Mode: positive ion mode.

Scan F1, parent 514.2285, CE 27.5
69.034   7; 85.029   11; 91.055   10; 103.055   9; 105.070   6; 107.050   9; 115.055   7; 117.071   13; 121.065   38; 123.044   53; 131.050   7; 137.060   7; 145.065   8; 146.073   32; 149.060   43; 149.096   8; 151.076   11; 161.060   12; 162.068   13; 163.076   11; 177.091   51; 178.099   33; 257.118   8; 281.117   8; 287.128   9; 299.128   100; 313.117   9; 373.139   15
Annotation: Ion C24H36NO11+, likely [M+NH4]+ of C24H32O11; structure open. Confidence 0.97.
Peak formulas, by exact mass: m/z 69.034 C4H5O+ | m/z 85.029 C4H5O2+ | m/z 91.055 C7H7+ | m/z 103.055 C8H7+ | m/z 105.070 C8H9+ | m/z 107.050 C7H7O+ | m/z 115.055 C9H7+ | m/z 117.071 C9H9+ | m/z 121.065 C8H9O+ | m/z 123.044 C7H7O2+ | m/z 131.050 C9H7O+ | m/z 137.060 C8H9O2+ | m/z 145.065 C10H9O+ | m/z 146.073 C10H10O+• | m/z 149.060 C9H9O2+ | m/z 149.096 C10H13O+ | m/z 151.076 C9H11O2+ | m/z 161.060 C10H9O2+ | m/z 162.068 C10H10O2+• | m/z 163.076 C10H11O2+ | m/z 177.091 C11H13O2+ | m/z 178.099 C11H14O2+• | m/z 257.118 C16H17O3+ | m/z 281.117 C18H17O3+ | m/z 287.128 C17H19O4+

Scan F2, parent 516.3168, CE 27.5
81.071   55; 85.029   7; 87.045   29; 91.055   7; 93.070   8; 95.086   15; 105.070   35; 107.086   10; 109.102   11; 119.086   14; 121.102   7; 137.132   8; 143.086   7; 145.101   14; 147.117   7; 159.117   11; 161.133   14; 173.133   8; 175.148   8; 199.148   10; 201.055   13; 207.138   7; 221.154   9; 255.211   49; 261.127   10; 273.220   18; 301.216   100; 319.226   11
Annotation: Ion formula probably C26H46NO9+. Confidence 0.82.
Peak formulas, by exact mass: m/z 81.071 C6H9+ | m/z 85.029 C4H5O2+ | m/z 87.045 C4H7O2+ | m/z 91.055 C7H7+ | m/z 93.070 C7H9+ | m/z 95.086 C7H11+ | m/z 105.070 C8H9+ | m/z 107.086 C8H11+ | m/z 109.102 C8H13+ | m/z 119.086 C9H11+ | m/z 121.102 C9H13+ | m/z 137.132 C10H17+ | m/z 143.086 C11H11+ | m/z 145.101 C11H13+ | m/z 147.117 C11H15+ | m/z 159.117 C12H15+ | m/z 161.133 C12H17+ | m/z 173.133 C13H17+ | m/z 175.148 C13H19+ | m/z 199.148 C15H19+ | m/z 201.055 C12H9O3+ | m/z 207.138 C13H19O2+ | m/z 221.154 C14H21O2+ | m/z 255.211 C19H27+ | m/z 261.127 C19H17O+ | m/z 319.226 C20H31O3+

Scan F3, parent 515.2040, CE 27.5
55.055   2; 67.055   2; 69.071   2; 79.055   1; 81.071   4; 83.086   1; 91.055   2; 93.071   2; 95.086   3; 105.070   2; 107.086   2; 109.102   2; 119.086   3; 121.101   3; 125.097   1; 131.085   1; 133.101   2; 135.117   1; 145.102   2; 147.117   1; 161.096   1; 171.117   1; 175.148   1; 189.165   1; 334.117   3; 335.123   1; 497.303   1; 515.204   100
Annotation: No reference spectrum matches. Ranked ion formulas (unconfirmed): C24H36O10P+ (81% of fragment height); C29H32NaO7+ (81% of fragment height). If right, neutral C24H35O10P, [M+H]+. Under C24H36O10P+: fragments: 189.165 C14H21+, 175.148 C13H19+, 171.117 C13H15+, 161.096 C11H13O+, 147.117 C11H15+, 145.102 C11H13+, 135.117 C10H15+, 133.101 C10H13+, 131.085 C10H11+, 125.097 C8H13O+, 121.101 C9H13+, 119.086 C9H11+, 109.102 C8H13+, 107.086 C8H11+, 105.070 C8H9+, 95.086 C7H11+, 93.071 C7H9+, 91.055 C7H7+, 83.086 C6H11+, 81.071 C6H9+, 79.055 C6H7+, 69.071 C5H9+, 67.055 C5H7+, 55.055 C4H7+.

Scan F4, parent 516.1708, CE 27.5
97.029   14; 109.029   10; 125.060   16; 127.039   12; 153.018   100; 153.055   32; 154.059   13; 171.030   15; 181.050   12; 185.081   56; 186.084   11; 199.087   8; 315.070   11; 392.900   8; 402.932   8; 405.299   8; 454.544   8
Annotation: Tentatively COc1cc(OC2OC(COC(=O)c3cc(O)c(O)c(O)c3)C(O)C(O)C2O)cc(OC)c1OC or a related isomer (C22H26O13, [M+NH4]+). Class: Organooxygen compounds. Confidence 0.52.
Chance of each structure for C22H26O13 [M+NH4]+: COc1cc(OC2OC(COC(=O)c3cc(O)c(O)c(O)c3)C(O)C(O)C2O)cc(OC)c1OC (39%) | COc1cc(OC)c(OC2OC(COC(=O)c3cc(O)c(O)c(O)c3)C(O)C(O)C2O)c(OC)c1 (7%) | something else (54%)
Peak formulas, by exact mass: m/z 97.029 C5H5O2+ | m/z 109.029 C6H5O2+ | m/z 125.060 C7H9O2+ | m/z 127.039 C6H7O3+ | m/z 153.018 C7H5O4+ | m/z 153.055 C8H9O3+ | m/z 171.030 C7H7O5+ | m/z 181.050 C9H9O4+ | m/z 185.081 C9H13O4+

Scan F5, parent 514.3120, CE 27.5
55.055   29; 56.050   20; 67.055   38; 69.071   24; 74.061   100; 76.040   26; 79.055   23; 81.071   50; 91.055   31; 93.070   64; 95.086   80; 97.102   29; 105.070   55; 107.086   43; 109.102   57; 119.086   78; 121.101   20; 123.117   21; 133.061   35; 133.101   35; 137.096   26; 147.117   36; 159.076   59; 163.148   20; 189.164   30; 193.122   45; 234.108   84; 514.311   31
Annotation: Tentatively Eucalactam B, CCC(C)C1OC(=O)CNC(=O)CNC(=O)C(C(C)O)NC(=O)C(C)C(O)CC(O)CCC=CC1C or a related isomer (C25H43N3O8, [M+H]+). Confidence 0.57.
Chance of each structure for C25H43N3O8 [M+H]+: Eucalactam B, CCC(C)C1OC(=O)CNC(=O)CNC(=O)C(C(C)O)NC(=O)C(C)C(O)CC(O)CCC=CC1C (57%) | something else (43%)
Peak formulas, by exact mass: m/z 55.055 C4H7+ | m/z 56.050 C3H6N+ | m/z 67.055 C5H7+ | m/z 69.071 C5H9+ | m/z 74.061 C3H8NO+ | m/z 76.040 C2H6NO2+ | m/z 79.055 C6H7+ | m/z 81.071 C6H9+ | m/z 91.055 C7H7+ | m/z 93.070 C7H9+ | m/z 95.086 C7H11+ | m/z 97.102 C7H13+ | m/z 105.070 C8H9+ | m/z 107.086 C8H11+ | m/z 109.102 C8H13+ | m/z 119.086 C9H11+ | m/z 121.101 C9H13+ | m/z 123.117 C9H15+ | m/z 133.061 C4H9N2O3+ | m/z 133.101 C10H13+ | m/z 137.096 C9H13O+ | m/z 147.117 C11H15+ | m/z 159.076 C6H11N2O3+ | m/z 163.148 C12H19+ | m/z 189.164 C14H21+ | m/z 193.122 C12H17O2+ | m/z 234.108 C8H16N3O5+ | m/z 514.311 C25H44N3O8+ (precursor)

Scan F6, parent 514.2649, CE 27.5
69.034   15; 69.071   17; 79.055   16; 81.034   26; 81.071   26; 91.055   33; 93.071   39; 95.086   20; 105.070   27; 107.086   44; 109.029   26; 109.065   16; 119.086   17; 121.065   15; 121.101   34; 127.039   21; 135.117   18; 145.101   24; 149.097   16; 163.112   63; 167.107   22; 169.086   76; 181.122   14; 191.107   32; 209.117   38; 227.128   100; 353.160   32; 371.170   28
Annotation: Ion formula probably C25H40NO10+. Confidence 0.84.
Peak formulas, by exact mass: m/z 69.034 C4H5O+ | m/z 69.071 C5H9+ | m/z 79.055 C6H7+ | m/z 81.034 C5H5O+ | m/z 81.071 C6H9+ | m/z 91.055 C7H7+ | m/z 93.071 C7H9+ | m/z 95.086 C7H11+ | m/z 105.070 C8H9+ | m/z 107.086 C8H11+ | m/z 109.029 C6H5O2+ | m/z 109.065 C7H9O+ | m/z 119.086 C9H11+ | m/z 121.065 C8H9O+ | m/z 121.101 C9H13+ | m/z 127.039 C6H7O3+ | m/z 135.117 C10H15+ | m/z 145.101 C11H13+ | m/z 149.097 C10H13O+ | m/z 163.112 C11H15O+ | m/z 167.107 C10H15O2+ | m/z 169.086 C9H13O3+ | m/z 181.122 C11H17O2+ | m/z 191.107 C12H15O2+ | m/z 209.117 C12H17O3+ | m/z 227.128 C12H19O4+ | m/z 353.160 C18H25O7+ | m/z 371.170 C18H27O8+

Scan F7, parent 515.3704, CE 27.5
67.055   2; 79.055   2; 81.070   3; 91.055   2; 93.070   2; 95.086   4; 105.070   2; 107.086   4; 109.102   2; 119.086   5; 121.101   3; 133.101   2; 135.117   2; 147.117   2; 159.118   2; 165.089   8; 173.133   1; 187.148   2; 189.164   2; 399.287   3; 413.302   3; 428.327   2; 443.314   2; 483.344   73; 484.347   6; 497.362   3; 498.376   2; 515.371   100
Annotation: Ion C30H52NaO5+, likely [M+Na]+ of C30H52O5; structure open. Confidence 0.76.
Peak formulas, by exact mass: m/z 81.070 C6H9+ | m/z 95.086 C7H11+ | m/z 107.086 C8H11+ | m/z 119.086 C9H11+ | m/z 165.089 C8H14NaO2+ | m/z 483.344 C29H48NaO4+ | m/z 497.362 C30H50NaO4+ | m/z 515.371 C30H52NaO5+ (precursor)

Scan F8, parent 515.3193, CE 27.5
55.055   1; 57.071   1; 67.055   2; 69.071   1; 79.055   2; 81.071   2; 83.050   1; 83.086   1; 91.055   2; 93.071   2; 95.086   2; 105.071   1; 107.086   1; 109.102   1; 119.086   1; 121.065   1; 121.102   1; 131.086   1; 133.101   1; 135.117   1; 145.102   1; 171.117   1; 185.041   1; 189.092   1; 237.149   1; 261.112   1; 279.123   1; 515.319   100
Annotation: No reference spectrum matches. Formula: undetermined. Fragments with one fitting formula: 171.117 C13H15+, 145.102 C11H13+, 135.117 C10H15+, 133.101 C10H13+, 131.086 C10H11+, 121.102 C9H13+, 121.065 C8H9O+, 119.086 C9H11+, 109.102 C8H13+, 107.086 C8H11+, 95.086 C7H11+, 93.071 C7H9+, 91.055 C7H7+, 83.086 C6H11+, 83.050 C5H7O+, 79.055 C6H7+. Commonly read as 91.055 (benzyl or tropylium), though other structures fit.

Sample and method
Organism listed for the study: Callistemon rigidus
Mass spectrometer: Q Exactive
Title: Reference metabolome of Callistemon rigidus, several tissues, redundant spectra removed
